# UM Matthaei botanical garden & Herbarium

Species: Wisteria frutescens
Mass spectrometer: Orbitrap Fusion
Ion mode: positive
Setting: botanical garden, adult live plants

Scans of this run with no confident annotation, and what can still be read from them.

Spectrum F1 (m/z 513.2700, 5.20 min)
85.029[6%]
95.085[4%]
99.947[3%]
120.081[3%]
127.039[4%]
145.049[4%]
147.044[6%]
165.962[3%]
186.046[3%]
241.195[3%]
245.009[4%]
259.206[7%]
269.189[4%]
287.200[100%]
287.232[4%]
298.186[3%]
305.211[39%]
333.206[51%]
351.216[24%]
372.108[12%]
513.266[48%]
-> Tentative composition C26H41O10+.
Peak formulas, by exact mass: m/z 85.029 C4H5O2+ | m/z 95.085 C7H11+ | m/z 127.039 C6H7O3+ | m/z 147.044 C9H7O2+ | m/z 259.206 C18H27O+ | m/z 269.189 C19H25O+ | m/z 287.200 C19H27O2+ | m/z 305.211 C19H29O3+ | m/z 333.206 C20H29O4+ | m/z 351.216 C20H31O5+ | m/z 513.266 C26H41O10+ (precursor)

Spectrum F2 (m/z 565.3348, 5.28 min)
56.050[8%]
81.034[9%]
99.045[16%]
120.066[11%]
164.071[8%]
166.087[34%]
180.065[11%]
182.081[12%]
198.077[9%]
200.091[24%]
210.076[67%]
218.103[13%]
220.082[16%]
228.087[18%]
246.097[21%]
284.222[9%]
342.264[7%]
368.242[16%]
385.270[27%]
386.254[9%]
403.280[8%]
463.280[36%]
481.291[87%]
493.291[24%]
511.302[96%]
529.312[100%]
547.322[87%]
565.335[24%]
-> Mass differences fit H2O to 547.322, 2 H2O to 529.312, 3 H2O to 511.302, C6H12O6 to 385.270. By mass alone: 120.066 C4H10NO3+, 99.045 C5H7O2+, 81.034 C5H5O+, 56.050 C3H6N+.

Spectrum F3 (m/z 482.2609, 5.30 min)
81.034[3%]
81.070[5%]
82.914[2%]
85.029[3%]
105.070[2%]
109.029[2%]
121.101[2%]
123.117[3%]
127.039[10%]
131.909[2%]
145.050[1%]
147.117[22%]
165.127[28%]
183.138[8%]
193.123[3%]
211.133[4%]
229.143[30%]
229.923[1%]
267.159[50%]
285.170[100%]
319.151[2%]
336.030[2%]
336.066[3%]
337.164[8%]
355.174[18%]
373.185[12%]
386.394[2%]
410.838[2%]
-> Tentative composition C21H40NO11+.
Peak formulas, by exact mass: m/z 81.070 C6H9+ | m/z 127.039 C6H7O3+ | m/z 147.117 C11H15+ | m/z 165.127 C11H17O+ | m/z 183.138 C11H19O2+ | m/z 229.143 C12H21O4+ | m/z 285.170 C15H25O5+ | m/z 337.164 C18H25O6+ | m/z 355.174 C18H27O7+ | m/z 373.185 C18H29O8+

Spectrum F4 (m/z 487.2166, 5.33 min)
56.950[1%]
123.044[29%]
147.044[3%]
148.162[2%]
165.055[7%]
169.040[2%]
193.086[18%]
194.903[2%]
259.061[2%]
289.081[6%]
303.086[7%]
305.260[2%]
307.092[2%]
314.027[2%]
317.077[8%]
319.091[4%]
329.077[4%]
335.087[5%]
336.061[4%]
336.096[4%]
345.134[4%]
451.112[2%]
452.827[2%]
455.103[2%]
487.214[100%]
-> Tentative composition C23H35O11+. This scan alone may not settle the call.
Peak formulas, by exact mass: m/z 123.044 C7H7O2+ | m/z 147.044 C9H7O2+ | m/z 165.055 C9H9O3+ | m/z 193.086 C11H13O3+ | m/z 259.061 C14H11O5+ | m/z 487.214 C23H35O11+ (precursor)

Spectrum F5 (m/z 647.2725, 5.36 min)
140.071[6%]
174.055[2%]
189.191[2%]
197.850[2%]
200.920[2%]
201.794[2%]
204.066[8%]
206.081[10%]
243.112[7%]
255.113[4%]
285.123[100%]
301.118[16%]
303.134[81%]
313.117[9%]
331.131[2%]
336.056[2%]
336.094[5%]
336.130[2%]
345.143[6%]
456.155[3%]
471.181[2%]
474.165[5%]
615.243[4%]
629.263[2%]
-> Tentative composition C31H44NaO13+. Another ion of the same compound would help confirm this.
Peak formulas, by exact mass: m/z 285.123 C19H18NaO+ | m/z 301.118 C19H18NaO2+ | m/z 303.134 C19H20NaO2+

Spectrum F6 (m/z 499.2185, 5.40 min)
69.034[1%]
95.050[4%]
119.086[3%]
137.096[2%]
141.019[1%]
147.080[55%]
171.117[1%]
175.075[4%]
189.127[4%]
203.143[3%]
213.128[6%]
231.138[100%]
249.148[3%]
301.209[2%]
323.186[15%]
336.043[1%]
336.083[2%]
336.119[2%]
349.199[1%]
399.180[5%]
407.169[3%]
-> Tentative composition C24H35O11+. This scan alone may not settle the call.
Peak formulas, by exact mass: m/z 95.050 C6H7O+ | m/z 147.080 C10H11O+ | m/z 175.075 C11H11O2+ | m/z 189.127 C13H17O+ | m/z 213.128 C15H17O+ | m/z 231.138 C15H19O2+ | m/z 323.186 C18H27O5+ | m/z 399.180 C23H27O6+

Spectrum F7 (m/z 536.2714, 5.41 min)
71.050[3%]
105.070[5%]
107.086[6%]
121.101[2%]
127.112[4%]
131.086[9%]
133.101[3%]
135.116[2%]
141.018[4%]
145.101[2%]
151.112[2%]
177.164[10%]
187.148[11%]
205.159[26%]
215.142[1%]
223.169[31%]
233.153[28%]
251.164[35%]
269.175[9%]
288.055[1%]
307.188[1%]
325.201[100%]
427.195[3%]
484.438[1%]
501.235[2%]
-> Ion C24H42NO12+, likely [M+NH4]+ of C24H38O12; structure open. This scan alone may not settle the call.
Peak formulas, by exact mass: m/z 105.070 C8H9+ | m/z 107.086 C8H11+ | m/z 131.086 C10H11+ | m/z 141.018 C6H5O4+ | m/z 177.164 C13H21+ | m/z 187.148 C14H19+ | m/z 205.159 C14H21O+ | m/z 223.169 C14H23O2+ | m/z 233.153 C15H21O2+ | m/z 251.164 C15H23O3+ | m/z 269.175 C15H25O4+ | m/z 325.201 C18H29O5+

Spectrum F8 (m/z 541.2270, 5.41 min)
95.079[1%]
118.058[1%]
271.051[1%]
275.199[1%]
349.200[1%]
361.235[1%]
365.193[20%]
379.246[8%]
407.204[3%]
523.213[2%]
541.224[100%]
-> Ion C24H38NaO12+, likely [M+Na]+ of C24H38O12; structure open. This scan alone may not settle the call.
Peak formulas, by exact mass: m/z 365.193 C18H30NaO6+ | m/z 523.213 C24H36NaO11+ | m/z 541.224 C24H38NaO12+ (precursor)

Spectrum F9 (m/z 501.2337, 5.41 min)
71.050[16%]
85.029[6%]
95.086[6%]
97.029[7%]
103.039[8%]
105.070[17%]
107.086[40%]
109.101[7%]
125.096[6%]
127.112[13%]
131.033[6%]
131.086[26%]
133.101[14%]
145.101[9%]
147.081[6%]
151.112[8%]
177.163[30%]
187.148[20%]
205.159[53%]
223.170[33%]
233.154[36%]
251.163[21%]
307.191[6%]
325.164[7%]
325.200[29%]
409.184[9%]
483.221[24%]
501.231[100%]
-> Tentative composition C22H38NaO11+. This scan alone may not settle the call.
Peak formulas, by exact mass: m/z 71.050 C4H7O+ | m/z 85.029 C4H5O2+ | m/z 95.086 C7H11+ | m/z 97.029 C5H5O2+ | m/z 103.039 C4H7O3+ | m/z 105.070 C8H9+ | m/z 107.086 C8H11+ | m/z 109.101 C8H13+ | m/z 125.096 C8H13O+ | m/z 127.112 C8H15O+ | m/z 131.033 C5H7O4+ | m/z 131.086 C10H11+ | m/z 133.101 C10H13+ | m/z 145.101 C11H13+ | m/z 147.081 C10H11O+ | m/z 151.112 C10H15O+ | m/z 177.163 C13H21+ | m/z 187.148 C14H19+ | m/z 205.159 C14H21O+ | m/z 223.170 C14H23O2+ | m/z 233.154 C15H21O2+ | m/z 307.191 C18H27O4+ | m/z 483.221 C22H36NaO10+ | m/z 501.231 C22H38NaO11+ (precursor)

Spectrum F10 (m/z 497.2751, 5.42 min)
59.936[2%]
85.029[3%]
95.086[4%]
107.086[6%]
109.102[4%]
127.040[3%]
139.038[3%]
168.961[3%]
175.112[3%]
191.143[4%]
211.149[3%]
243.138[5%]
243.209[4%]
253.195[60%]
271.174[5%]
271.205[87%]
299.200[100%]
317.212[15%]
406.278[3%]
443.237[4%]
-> Ion C26H41O9+, likely [M+H]+ of C26H40O9; structure open.
Peak formulas, by exact mass: m/z 107.086 C8H11+ | m/z 109.102 C8H13+ | m/z 243.138 C16H19O2+ | m/z 253.195 C19H25+ | m/z 271.205 C19H27O+ | m/z 299.200 C20H27O2+ | m/z 317.212 C20H29O3+

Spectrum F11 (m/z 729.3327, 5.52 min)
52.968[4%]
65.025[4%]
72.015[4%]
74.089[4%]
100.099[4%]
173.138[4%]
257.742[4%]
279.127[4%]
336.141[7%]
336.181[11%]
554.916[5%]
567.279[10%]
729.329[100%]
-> Tentative composition C33H54NaO16+. Another ion of the same compound would help confirm this.

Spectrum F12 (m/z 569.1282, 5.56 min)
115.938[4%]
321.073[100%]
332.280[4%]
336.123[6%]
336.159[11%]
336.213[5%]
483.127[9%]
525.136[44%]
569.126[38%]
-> Likely 6''-O-Malonylwistin, COc1ccc(-c2coc3cc(OC4OC(COC(=O)CC(=O)O)C(O)C(O)C4O)c(OC)cc3c2=O)cc1 or a close isomer (C26H26O13, [M+Na]+).
Peak formulas, by exact mass: m/z 321.073 C17H14NaO5+ | m/z 483.127 C23H24NaO10+ | m/z 525.136 C25H26NaO11+ | m/z 569.126 C26H26NaO13+ (precursor)
Possible structures for C26H26O13 [M+Na]+ (probability): 6''-O-Malonylwistin, COc1ccc(-c2coc3cc(OC4OC(COC(=O)CC(=O)O)C(O)C(O)C4O)c(OC)cc3c2=O)cc1: 17% | other: 83%

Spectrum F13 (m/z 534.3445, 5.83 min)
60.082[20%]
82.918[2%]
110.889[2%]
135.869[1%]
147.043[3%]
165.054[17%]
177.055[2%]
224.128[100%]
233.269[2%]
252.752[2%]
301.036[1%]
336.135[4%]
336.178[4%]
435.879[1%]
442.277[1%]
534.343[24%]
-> Tentative composition C30H48NO7+. This scan alone may not settle the call.
Peak formulas, by exact mass: m/z 60.082 C3H10N+ | m/z 165.054 C9H9O3+ | m/z 224.128 C12H18NO3+ | m/z 534.343 C30H48NO7+ (precursor)

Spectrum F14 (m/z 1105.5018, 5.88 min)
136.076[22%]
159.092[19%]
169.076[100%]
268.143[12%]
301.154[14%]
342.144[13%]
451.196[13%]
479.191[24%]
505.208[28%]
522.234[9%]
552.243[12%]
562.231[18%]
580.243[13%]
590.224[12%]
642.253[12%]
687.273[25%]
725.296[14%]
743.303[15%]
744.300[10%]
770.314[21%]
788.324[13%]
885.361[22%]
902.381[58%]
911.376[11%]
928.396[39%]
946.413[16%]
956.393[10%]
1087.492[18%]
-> Mass differences fit H2O to 1087.492. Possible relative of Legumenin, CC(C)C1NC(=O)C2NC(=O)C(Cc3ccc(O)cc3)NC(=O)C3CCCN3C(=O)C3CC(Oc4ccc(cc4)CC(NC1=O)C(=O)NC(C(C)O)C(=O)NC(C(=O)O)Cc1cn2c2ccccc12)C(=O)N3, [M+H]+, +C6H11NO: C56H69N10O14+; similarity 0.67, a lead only.

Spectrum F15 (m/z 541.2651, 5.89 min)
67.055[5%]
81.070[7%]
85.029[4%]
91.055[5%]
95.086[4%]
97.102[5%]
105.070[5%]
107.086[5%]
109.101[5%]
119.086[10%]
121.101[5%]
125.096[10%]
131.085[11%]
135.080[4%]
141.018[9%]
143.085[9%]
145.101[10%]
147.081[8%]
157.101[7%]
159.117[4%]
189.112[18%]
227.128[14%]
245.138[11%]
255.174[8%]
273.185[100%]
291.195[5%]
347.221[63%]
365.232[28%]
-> Tentative composition C27H41O11+.
Peak formulas, by exact mass: m/z 67.055 C5H7+ | m/z 81.070 C6H9+ | m/z 85.029 C4H5O2+ | m/z 91.055 C7H7+ | m/z 95.086 C7H11+ | m/z 97.102 C7H13+ | m/z 105.070 C8H9+ | m/z 107.086 C8H11+ | m/z 109.101 C8H13+ | m/z 119.086 C9H11+ | m/z 121.101 C9H13+ | m/z 125.096 C8H13O+ | m/z 131.085 C10H11+ | m/z 135.080 C9H11O+ | m/z 141.018 C6H5O4+ | m/z 143.085 C11H11+ | m/z 145.101 C11H13+ | m/z 147.081 C10H11O+ | m/z 157.101 C12H13+ | m/z 189.112 C9H17O4+ | m/z 227.128 C12H19O4+ | m/z 245.138 C12H21O5+ | m/z 255.174 C18H23O+ | m/z 273.185 C18H25O2+ | m/z 291.195 C18H27O3+ | m/z 347.221 C21H31O4+ | m/z 365.232 C21H33O5+

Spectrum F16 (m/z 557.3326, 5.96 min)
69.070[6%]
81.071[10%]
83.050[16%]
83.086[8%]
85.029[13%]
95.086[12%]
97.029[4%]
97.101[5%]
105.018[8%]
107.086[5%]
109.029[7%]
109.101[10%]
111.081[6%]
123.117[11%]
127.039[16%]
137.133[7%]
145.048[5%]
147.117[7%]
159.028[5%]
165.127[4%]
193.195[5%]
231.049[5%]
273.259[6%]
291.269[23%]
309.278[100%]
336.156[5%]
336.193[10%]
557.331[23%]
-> Ion formula C29H49O10+; adduct and structure open. This scan alone may not settle the call.
Peak formulas, by exact mass: m/z 69.070 C5H9+ | m/z 81.071 C6H9+ | m/z 83.050 C5H7O+ | m/z 83.086 C6H11+ | m/z 85.029 C4H5O2+ | m/z 95.086 C7H11+ | m/z 97.029 C5H5O2+ | m/z 97.101 C7H13+ | m/z 105.018 C3H5O4+ | m/z 107.086 C8H11+ | m/z 109.029 C6H5O2+ | m/z 109.101 C8H13+ | m/z 111.081 C7H11O+ | m/z 123.117 C9H15+ | m/z 127.039 C6H7O3+ | m/z 137.133 C10H17+ | m/z 145.048 C6H9O4+ | m/z 147.117 C11H15+ | m/z 159.028 C6H7O5+ | m/z 165.127 C11H17O+ | m/z 193.195 C14H25+ | m/z 231.049 C9H11O7+ | m/z 273.259 C20H33+ | m/z 291.269 C20H35O+ | m/z 309.278 C20H37O2+ | m/z 336.193 C19H28O5+• | m/z 557.331 C29H49O10+ (precursor)

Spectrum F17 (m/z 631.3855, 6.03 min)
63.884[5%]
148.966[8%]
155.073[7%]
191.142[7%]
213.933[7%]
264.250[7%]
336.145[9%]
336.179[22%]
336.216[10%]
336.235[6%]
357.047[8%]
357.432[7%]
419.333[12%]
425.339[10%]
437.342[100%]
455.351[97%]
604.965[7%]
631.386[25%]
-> Tentative composition C36H55O9+.
Peak formulas, by exact mass: m/z 191.142 C13H19O+ | m/z 419.333 C30H43O+ | m/z 425.339 C29H45O2+ | m/z 437.342 C30H45O2+ | m/z 455.351 C30H47O3+ | m/z 631.386 C36H55O9+ (precursor)

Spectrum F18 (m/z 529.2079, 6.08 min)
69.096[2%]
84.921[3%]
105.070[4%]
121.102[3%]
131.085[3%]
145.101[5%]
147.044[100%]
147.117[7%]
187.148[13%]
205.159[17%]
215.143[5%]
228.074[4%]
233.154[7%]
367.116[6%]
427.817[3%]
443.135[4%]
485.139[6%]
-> Ion C26H34NaO10+, likely [M+Na]+ of C26H34O10; structure open. This scan alone may not settle the call.
Peak formulas, by exact mass: m/z 145.101 C11H13+ | m/z 147.044 C9H7O2+ | m/z 147.117 C11H15+ | m/z 187.148 C14H19+ | m/z 205.159 C14H21O+ | m/z 215.143 C15H19O+ | m/z 233.154 C15H21O2+ | m/z 367.116 C19H20NaO6+ | m/z 485.139 C23H26NaO10+

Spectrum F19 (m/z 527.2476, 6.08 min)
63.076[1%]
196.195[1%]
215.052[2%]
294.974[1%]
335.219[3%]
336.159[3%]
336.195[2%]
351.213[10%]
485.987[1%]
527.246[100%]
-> Tentative composition C26H39O11+. This scan alone may not settle the call.
